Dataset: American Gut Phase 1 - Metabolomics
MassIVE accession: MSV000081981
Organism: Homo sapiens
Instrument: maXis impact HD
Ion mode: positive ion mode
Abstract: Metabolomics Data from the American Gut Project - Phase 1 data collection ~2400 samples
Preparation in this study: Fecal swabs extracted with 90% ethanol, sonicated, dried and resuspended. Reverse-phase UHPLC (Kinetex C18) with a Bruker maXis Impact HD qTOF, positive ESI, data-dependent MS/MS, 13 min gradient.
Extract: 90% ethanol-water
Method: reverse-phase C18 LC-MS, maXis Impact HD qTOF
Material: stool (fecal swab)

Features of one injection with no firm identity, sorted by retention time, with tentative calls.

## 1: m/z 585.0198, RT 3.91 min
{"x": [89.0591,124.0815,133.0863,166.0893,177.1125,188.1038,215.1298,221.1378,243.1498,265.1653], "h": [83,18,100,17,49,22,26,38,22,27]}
By mass alone: 133.0863 C6H13O3+, 89.0591 C4H9O2+. Possible markers: 133.0863 (polyethylene glycol unit), 89.0591 (polyethylene glycol unit).

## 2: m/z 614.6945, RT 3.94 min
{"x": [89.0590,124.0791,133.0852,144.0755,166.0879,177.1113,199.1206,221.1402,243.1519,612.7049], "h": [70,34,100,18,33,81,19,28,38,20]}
By mass alone: 144.0755 C5H10N3O2+, 89.0590 C4H9O2+. Possible markers: 89.0590 (polyethylene glycol unit).

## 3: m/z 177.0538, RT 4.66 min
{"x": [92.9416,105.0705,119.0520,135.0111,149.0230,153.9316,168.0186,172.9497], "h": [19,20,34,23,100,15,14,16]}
The ion is C10H9O3+. A better scan would help confirm this.

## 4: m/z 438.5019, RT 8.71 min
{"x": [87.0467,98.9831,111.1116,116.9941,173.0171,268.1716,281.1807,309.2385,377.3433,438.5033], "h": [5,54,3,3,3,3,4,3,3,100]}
Likely inorganic or metal-containing ion. Confidence 0.80.

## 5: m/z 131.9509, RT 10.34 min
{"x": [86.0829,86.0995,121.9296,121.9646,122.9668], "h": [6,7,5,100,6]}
Likely inorganic or metal-containing ion. Confidence 0.65.
